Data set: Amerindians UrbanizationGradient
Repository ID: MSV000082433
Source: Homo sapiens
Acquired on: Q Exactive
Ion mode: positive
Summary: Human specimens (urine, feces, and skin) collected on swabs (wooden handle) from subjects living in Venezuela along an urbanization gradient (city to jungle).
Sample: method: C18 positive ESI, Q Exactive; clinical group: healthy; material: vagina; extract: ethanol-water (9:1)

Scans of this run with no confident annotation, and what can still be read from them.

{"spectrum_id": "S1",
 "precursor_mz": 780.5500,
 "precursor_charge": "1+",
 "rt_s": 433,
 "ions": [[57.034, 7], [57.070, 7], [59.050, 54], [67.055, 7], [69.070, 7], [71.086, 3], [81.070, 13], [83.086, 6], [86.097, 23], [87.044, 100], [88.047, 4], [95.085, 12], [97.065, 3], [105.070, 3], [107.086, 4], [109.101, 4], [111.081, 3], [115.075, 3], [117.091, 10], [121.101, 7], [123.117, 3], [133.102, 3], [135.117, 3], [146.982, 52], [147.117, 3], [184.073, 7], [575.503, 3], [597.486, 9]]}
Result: Best ion formula, uncertain: C42H80NNaO8P+.
Fragment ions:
  146.982 = C2H5NaO4P+
  117.091 = C6H13O2+
  95.085 = C7H11+
  87.044 = C4H7O2+
  86.097 = C5H12N+
  83.086 = C6H11+
  81.070 = C6H9+
  69.070 = C5H9+
  67.055 = C5H7+
  59.050 = C3H7O+
  57.070 = C4H9+
  57.034 = C3H5O+

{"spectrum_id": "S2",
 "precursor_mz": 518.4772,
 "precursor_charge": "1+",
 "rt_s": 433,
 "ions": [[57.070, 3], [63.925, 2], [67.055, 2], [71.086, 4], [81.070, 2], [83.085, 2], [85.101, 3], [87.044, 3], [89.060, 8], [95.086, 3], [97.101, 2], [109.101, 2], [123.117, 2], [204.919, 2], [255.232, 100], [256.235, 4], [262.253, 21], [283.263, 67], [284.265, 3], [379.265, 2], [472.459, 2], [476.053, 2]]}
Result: Ranked ion formulas (unconfirmed): C30H64NO5+ 0.68. If right, neutral C30H60O5, [M+NH4]+. Under C30H64NO5+: assigned ions: 283.263 C18H35O2+, 262.253 C18H32N+, 255.232 C16H31O2+, 71.086 C5H11+.

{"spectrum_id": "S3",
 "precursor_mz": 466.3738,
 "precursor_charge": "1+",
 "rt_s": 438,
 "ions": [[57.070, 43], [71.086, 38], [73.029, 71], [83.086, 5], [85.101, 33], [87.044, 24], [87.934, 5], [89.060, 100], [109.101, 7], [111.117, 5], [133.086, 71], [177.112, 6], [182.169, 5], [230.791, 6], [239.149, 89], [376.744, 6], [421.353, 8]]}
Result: Ion C24H52NO7+, likely [M+NH4]+ of C24H48O7; structure open. Class: Carboxylic acids and derivatives.
Fragment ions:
  421.353 = C23H49O6+ (loss of CH3NO)
  239.149 = C10H23O6+
  111.117 = C8H15+
  109.101 = C8H13+
  87.044 = C4H7O2+
  85.101 = C6H13+
  83.086 = C6H11+
  73.029 = C3H5O2+
  71.086 = C5H11+
  57.070 = C4H9+
Structure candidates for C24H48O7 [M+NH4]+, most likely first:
  CCCCCCCCCCCCCC(=O)OCCOCCOCCOCCOCCO (0.07)
  CCCCCCCCCCCCCOCCOCCOCCOCCOCCOC=O (in silico) (0.07)
  CCCCCCCCCCCCOCCOCCOCCOCCOCCOC(C)=O (0.04)
  something else (0.82)

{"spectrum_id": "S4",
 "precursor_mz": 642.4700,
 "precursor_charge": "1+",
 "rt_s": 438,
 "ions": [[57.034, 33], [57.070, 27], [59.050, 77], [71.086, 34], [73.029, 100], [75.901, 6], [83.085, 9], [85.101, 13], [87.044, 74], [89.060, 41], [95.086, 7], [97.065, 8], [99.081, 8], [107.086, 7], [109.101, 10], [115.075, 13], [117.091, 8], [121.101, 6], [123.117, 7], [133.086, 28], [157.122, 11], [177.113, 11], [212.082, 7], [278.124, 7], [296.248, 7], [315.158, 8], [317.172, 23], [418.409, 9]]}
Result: Small ions: 123.117 C9H15+, 117.091 C6H13O2+, 109.101 C8H13+, 107.086 C8H11+, 99.081 C6H11O+, 97.065 C6H9O+, 95.086 C7H11+, 89.060 C4H9O2+, 87.044 C4H7O2+, 85.101 C6H13+, 83.085 C6H11+, 73.029 C3H5O2+, 71.086 C5H11+, 59.050 C3H7O+, 57.070 C4H9+, 57.034 C3H5O+.

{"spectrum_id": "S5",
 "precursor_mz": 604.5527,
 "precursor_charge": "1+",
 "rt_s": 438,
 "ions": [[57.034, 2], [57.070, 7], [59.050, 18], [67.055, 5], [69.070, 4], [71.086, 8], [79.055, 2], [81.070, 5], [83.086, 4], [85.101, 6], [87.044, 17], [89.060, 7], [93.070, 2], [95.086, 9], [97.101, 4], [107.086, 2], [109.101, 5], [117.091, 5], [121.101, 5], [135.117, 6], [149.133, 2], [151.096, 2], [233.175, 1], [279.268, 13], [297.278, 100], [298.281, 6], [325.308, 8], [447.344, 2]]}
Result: Small ions: 135.117 C10H15+, 95.086 C7H11+, 89.060 C4H9O2+, 87.044 C4H7O2+, 85.101 C6H13+, 81.070 C6H9+, 71.086 C5H11+, 59.050 C3H7O+, 57.070 C4H9+. Ranked ion formulas (unconfirmed): C35H74NO6+ 0.25.

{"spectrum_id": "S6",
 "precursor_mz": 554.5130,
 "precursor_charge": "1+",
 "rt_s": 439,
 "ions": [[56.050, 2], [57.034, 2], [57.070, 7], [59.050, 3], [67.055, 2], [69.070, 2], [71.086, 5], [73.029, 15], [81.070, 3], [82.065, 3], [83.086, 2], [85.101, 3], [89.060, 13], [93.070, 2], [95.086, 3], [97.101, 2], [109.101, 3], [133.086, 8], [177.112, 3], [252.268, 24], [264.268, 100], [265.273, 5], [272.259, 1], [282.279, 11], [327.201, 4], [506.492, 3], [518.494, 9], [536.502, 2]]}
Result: Ion C34H68NO4+, likely [M+H]+ of C34H67NO4; structure open. Class: Sphingolipids.
Fragment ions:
  518.494 = C34H64NO2+ (loss of 2 H2O)
  282.279 = C18H36NO+
  264.268 = C18H34N+
  252.268 = C17H34N+
  73.029 = C3H5O2+
  71.086 = C5H11+
  57.070 = C4H9+

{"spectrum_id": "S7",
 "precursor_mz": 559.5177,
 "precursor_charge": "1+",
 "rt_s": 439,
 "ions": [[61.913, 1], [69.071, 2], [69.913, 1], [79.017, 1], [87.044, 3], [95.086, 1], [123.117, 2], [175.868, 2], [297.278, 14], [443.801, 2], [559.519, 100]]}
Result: Best ion formula, uncertain: C36H67N2O2+. This scan alone may not settle the call.
Fragment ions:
  559.519 = C36H67N2O2+ (precursor)
  297.278 = C19H37O2+
  123.117 = C9H15+
  95.086 = C7H11+
  87.044 = C4H7O2+
  79.017 = C5H3O+
  69.071 = C5H9+

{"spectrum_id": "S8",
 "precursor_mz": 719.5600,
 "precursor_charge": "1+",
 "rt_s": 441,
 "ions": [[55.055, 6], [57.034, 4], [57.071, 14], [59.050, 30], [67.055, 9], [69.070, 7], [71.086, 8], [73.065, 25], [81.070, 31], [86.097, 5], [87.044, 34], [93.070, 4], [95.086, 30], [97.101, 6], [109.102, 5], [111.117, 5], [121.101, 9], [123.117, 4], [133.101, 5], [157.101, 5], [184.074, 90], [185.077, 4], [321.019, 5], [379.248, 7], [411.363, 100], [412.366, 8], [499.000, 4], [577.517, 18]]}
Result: Small ions: 109.102 C8H13+, 97.101 C7H13+, 95.086 C7H11+, 87.044 C4H7O2+, 81.070 C6H9+, 73.065 C4H9O+, 71.086 C5H11+, 69.070 C5H9+, 67.055 C5H7+, 59.050 C3H7O+, 57.071 C4H9+, 55.055 C4H7+. Ranked ion formulas (unconfirmed): C47H75O5+ 0.45.

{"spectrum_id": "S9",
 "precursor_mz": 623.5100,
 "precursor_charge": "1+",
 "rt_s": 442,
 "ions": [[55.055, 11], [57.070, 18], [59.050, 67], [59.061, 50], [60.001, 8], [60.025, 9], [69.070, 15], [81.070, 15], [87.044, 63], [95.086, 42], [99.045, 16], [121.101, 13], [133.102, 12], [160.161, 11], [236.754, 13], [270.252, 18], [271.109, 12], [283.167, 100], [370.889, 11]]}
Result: Small ions: 99.045 C5H7O2+, 95.086 C7H11+, 87.044 C4H7O2+, 81.070 C6H9+, 69.070 C5H9+, 59.061 C2H7N2+, 59.050 C3H7O+, 57.070 C4H9+, 55.055 C4H7+.

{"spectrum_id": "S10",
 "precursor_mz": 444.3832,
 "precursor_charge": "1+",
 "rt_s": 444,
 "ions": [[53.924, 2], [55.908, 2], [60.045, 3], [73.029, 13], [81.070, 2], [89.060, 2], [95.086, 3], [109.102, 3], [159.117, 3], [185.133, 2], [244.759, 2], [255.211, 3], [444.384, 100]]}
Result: Best ion formula, uncertain: C29H50NO2+. This scan alone may not settle the call.
Fragment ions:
  444.384 = C29H50NO2+ (precursor)
  255.211 = C19H27+
  185.133 = C14H17+
  159.117 = C12H15+
  109.102 = C8H13+
  95.086 = C7H11+
  81.070 = C6H9+
  73.029 = C3H5O2+
  60.045 = C2H6NO+

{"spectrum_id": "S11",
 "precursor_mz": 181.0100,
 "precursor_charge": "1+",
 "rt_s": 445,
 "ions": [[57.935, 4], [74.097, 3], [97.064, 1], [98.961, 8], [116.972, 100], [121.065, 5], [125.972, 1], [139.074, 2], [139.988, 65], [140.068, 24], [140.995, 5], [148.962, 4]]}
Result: Likely inorganic or metal-containing ion.

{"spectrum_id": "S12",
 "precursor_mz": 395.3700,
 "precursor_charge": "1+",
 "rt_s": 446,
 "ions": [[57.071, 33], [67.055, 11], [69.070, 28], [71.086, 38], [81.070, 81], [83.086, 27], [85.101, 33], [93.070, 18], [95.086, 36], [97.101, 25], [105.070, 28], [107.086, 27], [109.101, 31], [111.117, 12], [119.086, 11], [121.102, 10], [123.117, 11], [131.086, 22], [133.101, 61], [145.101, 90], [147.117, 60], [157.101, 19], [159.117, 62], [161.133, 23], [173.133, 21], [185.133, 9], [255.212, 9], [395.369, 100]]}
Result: Ion C29H47+, likely [M+H-2H2O]+ of C29H50O2; structure open.
Fragment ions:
  395.369 = C29H47+ (precursor)
  255.212 = C19H27+
  185.133 = C14H17+
  173.133 = C13H17+
  161.133 = C12H17+
  159.117 = C12H15+
  157.101 = C12H13+
  147.117 = C11H15+
  145.101 = C11H13+
  131.086 = C10H11+
  123.117 = C9H15+
  119.086 = C9H11+
  111.117 = C8H15+
  109.101 = C8H13+
  107.086 = C8H11+
  105.070 = C8H9+
  97.101 = C7H13+
  95.086 = C7H11+
  93.070 = C7H9+
  85.101 = C6H13+
  83.086 = C6H11+
  81.070 = C6H9+
  71.086 = C5H11+
  69.070 = C5H9+
  67.055 = C5H7+
  57.071 = C4H9+

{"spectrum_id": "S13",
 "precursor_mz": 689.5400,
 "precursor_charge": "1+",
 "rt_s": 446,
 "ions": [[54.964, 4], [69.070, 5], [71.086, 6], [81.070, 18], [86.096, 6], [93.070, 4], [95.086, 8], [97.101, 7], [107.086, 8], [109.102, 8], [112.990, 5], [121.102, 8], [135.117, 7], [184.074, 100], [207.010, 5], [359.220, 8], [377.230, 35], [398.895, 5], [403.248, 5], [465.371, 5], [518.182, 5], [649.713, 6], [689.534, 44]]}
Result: Small ions: 135.117 C10H15+, 109.102 C8H13+, 107.086 C8H11+, 97.101 C7H13+, 95.086 C7H11+, 86.096 C5H12N+, 81.070 C6H9+, 71.086 C5H11+.

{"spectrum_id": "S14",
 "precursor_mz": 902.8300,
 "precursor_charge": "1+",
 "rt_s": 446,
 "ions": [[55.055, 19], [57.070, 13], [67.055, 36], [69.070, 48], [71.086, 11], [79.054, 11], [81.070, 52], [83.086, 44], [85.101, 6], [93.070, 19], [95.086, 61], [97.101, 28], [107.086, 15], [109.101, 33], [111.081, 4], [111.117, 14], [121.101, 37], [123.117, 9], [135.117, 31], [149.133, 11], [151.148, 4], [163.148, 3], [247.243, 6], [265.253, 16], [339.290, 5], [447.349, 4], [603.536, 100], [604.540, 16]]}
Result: Small ions: 149.133 C11H17+, 135.117 C10H15+, 123.117 C9H15+, 111.117 C8H15+, 109.101 C8H13+, 107.086 C8H11+, 97.101 C7H13+, 95.086 C7H11+, 93.070 C7H9+, 85.101 C6H13+, 83.086 C6H11+, 81.070 C6H9+, 79.054 C6H7+, 71.086 C5H11+, 69.070 C5H9+, 67.055 C5H7+, 57.070 C4H9+, 55.055 C4H7+.

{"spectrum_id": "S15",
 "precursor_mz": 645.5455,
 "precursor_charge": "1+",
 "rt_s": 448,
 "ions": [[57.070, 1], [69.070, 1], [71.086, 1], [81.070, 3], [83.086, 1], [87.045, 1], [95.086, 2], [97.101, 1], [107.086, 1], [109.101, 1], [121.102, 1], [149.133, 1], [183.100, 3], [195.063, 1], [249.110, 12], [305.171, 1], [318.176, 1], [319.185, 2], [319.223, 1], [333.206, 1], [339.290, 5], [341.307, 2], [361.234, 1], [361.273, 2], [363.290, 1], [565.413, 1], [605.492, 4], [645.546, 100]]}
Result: Best ion formula, uncertain: C41H73O5+.

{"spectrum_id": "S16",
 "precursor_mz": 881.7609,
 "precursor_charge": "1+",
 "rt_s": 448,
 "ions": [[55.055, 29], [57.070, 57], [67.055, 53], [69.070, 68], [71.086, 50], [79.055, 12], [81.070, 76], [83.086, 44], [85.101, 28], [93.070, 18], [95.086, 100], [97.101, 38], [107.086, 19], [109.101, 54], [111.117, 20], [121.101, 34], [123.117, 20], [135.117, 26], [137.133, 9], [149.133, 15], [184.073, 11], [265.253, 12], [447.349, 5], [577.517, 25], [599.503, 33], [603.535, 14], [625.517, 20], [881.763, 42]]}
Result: Ion C55H102NaO6+, likely [M+Na]+ of C55H102O6; structure open.
Fragment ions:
  881.763 = C55H102NaO6+ (precursor)
  625.517 = C39H70NaO4+
  447.349 = C28H47O4+
  265.253 = C18H33O+
  184.073 = C9H12O4+•
  149.133 = C11H17+
  137.133 = C10H17+
  135.117 = C10H15+
  123.117 = C9H15+
  111.117 = C8H15+
  109.101 = C8H13+
  107.086 = C8H11+
  97.101 = C7H13+
  95.086 = C7H11+
  93.070 = C7H9+
  85.101 = C6H13+
  83.086 = C6H11+
  81.070 = C6H9+
  79.055 = C6H7+
  71.086 = C5H11+
  69.070 = C5H9+
  67.055 = C5H7+
  57.070 = C4H9+
  55.055 = C4H7+

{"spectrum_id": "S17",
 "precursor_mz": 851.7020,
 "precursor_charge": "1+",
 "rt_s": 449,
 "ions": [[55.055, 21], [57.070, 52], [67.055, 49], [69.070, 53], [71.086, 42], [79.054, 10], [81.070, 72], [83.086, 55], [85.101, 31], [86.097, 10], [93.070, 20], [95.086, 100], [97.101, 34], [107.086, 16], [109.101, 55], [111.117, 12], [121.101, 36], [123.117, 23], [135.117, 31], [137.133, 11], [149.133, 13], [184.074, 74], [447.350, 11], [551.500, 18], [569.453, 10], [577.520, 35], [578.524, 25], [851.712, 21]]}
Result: Small ions: 149.133 C11H17+, 137.133 C10H17+, 135.117 C10H15+, 123.117 C9H15+, 111.117 C8H15+, 109.101 C8H13+, 107.086 C8H11+, 97.101 C7H13+, 95.086 C7H11+, 93.070 C7H9+, 86.097 C5H12N+, 85.101 C6H13+, 83.086 C6H11+, 81.070 C6H9+, 79.054 C6H7+, 71.086 C5H11+, 69.070 C5H9+, 67.055 C5H7+, 57.070 C4H9+, 55.055 C4H7+.

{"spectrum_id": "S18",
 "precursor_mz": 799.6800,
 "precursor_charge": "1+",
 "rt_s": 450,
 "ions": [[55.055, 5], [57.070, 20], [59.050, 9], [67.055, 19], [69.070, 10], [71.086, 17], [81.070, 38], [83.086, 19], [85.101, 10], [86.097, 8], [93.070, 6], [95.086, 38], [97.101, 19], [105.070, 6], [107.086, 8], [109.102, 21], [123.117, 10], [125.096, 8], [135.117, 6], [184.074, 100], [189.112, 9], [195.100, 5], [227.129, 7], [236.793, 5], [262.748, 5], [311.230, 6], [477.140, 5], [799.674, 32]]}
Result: Small ions: 135.117 C10H15+, 123.117 C9H15+, 109.102 C8H13+, 107.086 C8H11+, 105.070 C8H9+, 97.101 C7H13+, 95.086 C7H11+, 93.070 C7H9+, 86.097 C5H12N+, 85.101 C6H13+, 83.086 C6H11+, 81.070 C6H9+, 71.086 C5H11+, 69.070 C5H9+, 67.055 C5H7+, 59.050 C3H7O+, 57.070 C4H9+.

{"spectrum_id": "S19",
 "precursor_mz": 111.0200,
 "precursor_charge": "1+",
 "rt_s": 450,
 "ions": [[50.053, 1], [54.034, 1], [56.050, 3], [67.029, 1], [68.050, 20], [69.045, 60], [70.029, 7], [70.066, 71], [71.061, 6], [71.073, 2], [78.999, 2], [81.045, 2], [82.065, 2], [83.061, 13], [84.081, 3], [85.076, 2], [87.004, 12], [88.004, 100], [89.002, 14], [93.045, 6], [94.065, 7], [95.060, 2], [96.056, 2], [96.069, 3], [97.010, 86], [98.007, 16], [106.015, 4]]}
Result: Not annotated.
